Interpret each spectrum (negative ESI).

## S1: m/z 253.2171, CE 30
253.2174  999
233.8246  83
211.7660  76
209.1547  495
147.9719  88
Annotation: C16H29O2-; most likely C16H30O2 as [M-H]-. No structure assigned. (p = 0.80) The spectrum may be mixed. RT = 5.4 min.
Peak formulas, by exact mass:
- m/z 253.2174 C16H29O2- (precursor)
- m/z 209.1547 C13H21O2- (loss of C3H8)

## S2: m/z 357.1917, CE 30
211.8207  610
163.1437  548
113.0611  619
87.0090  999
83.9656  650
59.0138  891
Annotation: Ion formula C18H29O7-; adduct and structure open. This scan alone may not settle the call. (p = 0.92) The spectrum may be mixed. RT = 5.4 min.
Peak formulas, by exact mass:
- m/z 113.0611 C6H9O2-
- m/z 87.0090 C3H3O3-
- m/z 59.0138 C2H3O2-

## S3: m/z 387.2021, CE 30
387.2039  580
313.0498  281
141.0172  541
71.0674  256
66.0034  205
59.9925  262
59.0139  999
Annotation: Best ion formula, uncertain: C19H31O8-. This scan alone may not settle the call. The spectrum may be mixed. RT = 5.4 min

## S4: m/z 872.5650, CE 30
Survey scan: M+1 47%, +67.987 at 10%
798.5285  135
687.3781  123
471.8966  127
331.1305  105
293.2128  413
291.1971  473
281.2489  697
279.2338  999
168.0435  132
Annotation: Best ion formula, uncertain: C46H83NO12P-. (p = 0.54). RT = 5.4 min.
Peak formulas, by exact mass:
- m/z 798.5285 C43H77NO10P- (loss of C3H6O2)
- m/z 293.2128 C18H29O3-
- m/z 291.1971 C18H27O3-
- m/z 281.2489 C18H33O2-
- m/z 279.2338 C18H31O2-
- m/z 168.0435 C4H11NO4P-
Candidates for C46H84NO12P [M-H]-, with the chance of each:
- CCCCCCC=CCCCCCCCCCC(=O)OCC(COP(=O)([O-])OCC[N+](C)(C)C)OC(=O)CCCCC(=O)CC1C(O)CC(O)C1C=CC(O)CCCCC 0.05
- CCCCCCCCC=CCCCCCCCC(=O)OC(COC(=O)CCCCC(=O)CC1C(O)CC(O)C1C=CC(O)CCCCC)COP(=O)([O-])OCC[N+](C)(C)C 0.04
- CCCCCCCCC=CCCCCCCCC(=O)OC(COC(=O)CCCC=CCC1C(O)CC(O)OC1C=CC(O)CCCCC)COP(=O)([O-])OCC[N+](C)(C)C 0.04
- something else 0.87

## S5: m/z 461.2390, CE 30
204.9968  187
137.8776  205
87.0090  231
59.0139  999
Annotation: Ion formula C22H37O10-; adduct and structure open. This scan alone may not settle the call. (p = 0.96) The spectrum may be mixed. RT = 5.4 min.
Peak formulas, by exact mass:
- m/z 87.0090 C3H3O3-
- m/z 59.0139 C2H3O2-

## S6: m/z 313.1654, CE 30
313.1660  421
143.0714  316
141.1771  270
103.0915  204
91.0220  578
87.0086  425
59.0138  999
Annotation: Best ion formula, uncertain: C16H25O6-. This scan alone may not settle the call. (p = 0.87) The spectrum may be mixed. RT = 5.4 min.
Peak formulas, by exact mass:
- m/z 313.1660 C16H25O6- (precursor)
- m/z 143.0714 C7H11O3- (loss of C9H14O3)
- m/z 87.0086 C3H3O3-
- m/z 59.0138 C2H3O2-

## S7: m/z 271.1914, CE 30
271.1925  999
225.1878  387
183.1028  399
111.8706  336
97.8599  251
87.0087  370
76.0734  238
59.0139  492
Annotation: Ion formula C15H27O4-; adduct and structure open. This scan alone may not settle the call. (p = 0.97) The spectrum may be mixed. RT = 5.4 min.
Peak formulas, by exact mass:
- m/z 271.1925 C15H27O4- (precursor)
- m/z 183.1028 C10H15O3- (loss of C5H12O)
- m/z 87.0087 C3H3O3- (loss of C12H24O)
- m/z 59.0139 C2H3O2-

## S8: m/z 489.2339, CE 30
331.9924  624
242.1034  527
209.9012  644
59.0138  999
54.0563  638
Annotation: Best ion formula, uncertain: C23H37O11-. This scan alone may not settle the call. Some main peaks are unassigned, so the spectrum may be mixed. The spectrum may be mixed. RT = 5.4 min

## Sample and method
Organism or sample type: Caenorhabditis elegans
MS platform: Thermo Orbitrap ID-X Tribrid
Material: whole worms (day 1 adults)
Genotype: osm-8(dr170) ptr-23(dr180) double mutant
Method: negative mode lipidomics, C18
Medium: NGM plates with OP50, 51 mM NaCl
Time: day 1 adult
Sample metadata: sample source: C.Elegans tissue
Project: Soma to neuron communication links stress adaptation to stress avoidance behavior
